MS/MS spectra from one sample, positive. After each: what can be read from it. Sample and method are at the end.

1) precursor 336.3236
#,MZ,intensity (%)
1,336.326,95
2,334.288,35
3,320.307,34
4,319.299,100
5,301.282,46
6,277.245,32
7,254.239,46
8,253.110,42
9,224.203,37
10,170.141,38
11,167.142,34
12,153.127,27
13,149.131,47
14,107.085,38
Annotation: Composition C22H42NO+; not identified further. A better scan would help confirm this. Observed at 7.8 min.

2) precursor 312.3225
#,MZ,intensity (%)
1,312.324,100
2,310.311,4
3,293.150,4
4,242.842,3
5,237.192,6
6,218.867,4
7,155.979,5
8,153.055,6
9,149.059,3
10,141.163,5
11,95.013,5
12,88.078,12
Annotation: Composition C20H42NO+; not identified further. A better scan would help confirm this. Observed at 7.9 min.

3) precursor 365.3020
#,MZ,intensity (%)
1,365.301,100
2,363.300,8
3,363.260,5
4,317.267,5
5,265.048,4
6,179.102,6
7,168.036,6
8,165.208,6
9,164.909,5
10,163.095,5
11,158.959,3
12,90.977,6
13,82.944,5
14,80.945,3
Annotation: Composition C21H42NaO3+; not identified further. Another ion of the same compound would help confirm this. Observed at 8.0 min.

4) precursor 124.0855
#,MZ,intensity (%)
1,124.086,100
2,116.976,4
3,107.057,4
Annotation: Composition C6H10N3+; not identified further. A better scan would help confirm this. Observed at 8.0 min.

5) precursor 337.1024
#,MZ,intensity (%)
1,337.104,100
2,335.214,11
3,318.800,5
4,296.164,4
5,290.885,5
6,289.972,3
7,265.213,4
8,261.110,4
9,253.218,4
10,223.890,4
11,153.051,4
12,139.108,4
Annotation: Ion formula probably C18H18NaO5+. A better scan would help confirm this. Observed at 8.0 min.

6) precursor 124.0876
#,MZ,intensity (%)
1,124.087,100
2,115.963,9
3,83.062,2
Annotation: Composition C6H10N3+; not identified further. A better scan would help confirm this. Observed at 8.0 min.

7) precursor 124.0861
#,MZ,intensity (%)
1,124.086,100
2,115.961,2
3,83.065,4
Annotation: Composition C6H10N3+; not identified further. A better scan would help confirm this. Observed at 8.1 min.

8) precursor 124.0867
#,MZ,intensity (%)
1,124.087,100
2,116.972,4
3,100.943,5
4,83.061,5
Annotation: Composition C6H10N3+; not identified further. A better scan would help confirm this. Observed at 8.1 min.

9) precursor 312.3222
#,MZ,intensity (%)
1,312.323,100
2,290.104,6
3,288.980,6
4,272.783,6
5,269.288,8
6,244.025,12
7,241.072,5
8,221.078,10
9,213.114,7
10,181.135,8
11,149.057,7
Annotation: Ion formula probably C20H42NO+. A better scan would help confirm this. Observed at 8.2 min.

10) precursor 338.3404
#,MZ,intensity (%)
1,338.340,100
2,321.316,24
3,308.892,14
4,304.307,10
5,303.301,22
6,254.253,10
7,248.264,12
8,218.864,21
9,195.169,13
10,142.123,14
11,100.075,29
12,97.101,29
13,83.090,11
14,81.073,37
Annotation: Ion formula probably C22H44NO+. Observed at 8.2 min.

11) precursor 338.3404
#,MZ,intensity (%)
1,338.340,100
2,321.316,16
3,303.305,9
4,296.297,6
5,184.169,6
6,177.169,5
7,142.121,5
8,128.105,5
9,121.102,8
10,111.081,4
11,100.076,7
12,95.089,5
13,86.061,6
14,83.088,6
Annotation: A weak lead: FA 22:1 amide, C22H43NO, [M+H]+. Observed at 8.2 min.

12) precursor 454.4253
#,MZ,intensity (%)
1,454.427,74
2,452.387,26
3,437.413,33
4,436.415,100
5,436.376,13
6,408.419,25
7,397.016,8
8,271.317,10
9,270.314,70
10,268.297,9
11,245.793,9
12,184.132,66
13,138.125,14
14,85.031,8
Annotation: Composition C28H56NO3+; not identified further. A better scan would help confirm this. Observed at 8.2 min.
Structure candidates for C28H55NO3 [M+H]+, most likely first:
- 10-(octadecylamino)-10-oxodecanoic acid, CCCCCCCCCCCCCCCCCCNC(=O)CCCCCCCCC(=O)O 0.19
- none of these 0.81
Peak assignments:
- 454.427: precursor
- 436.415: C28H54NO2+ (H2O lost)
- 408.419: C27H54NO+ (CH2O2 lost)
- 270.314: C18H40N+
- 268.297: C18H38N+
- 184.132: C10H18NO2+
- 138.125: C9H16N+

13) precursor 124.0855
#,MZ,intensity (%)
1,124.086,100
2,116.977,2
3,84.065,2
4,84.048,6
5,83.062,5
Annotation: Composition C6H10N3+; not identified further. A better scan would help confirm this. Observed at 8.3 min.

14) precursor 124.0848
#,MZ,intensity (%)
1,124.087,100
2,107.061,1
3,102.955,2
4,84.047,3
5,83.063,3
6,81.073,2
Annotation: Composition C6H10N3+; not identified further. A better scan would help confirm this. Observed at 8.3 min.

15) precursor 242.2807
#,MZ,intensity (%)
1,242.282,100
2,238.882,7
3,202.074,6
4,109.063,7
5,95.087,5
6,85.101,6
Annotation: Ion formula probably C16H36N+. A better scan would help confirm this. Observed at 8.3 min.

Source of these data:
Source: Homo sapiens
MS platform: impact
Preparation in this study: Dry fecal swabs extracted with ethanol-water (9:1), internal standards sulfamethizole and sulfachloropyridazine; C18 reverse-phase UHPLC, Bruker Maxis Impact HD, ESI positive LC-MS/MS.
Sample: material: feces; extract: ethanol-water (9:1); method: C18 reverse phase, ESI positive, Maxis Impact HD; clinical group: healthy; time: day 0
Data set: Malawi Legume Study
Repository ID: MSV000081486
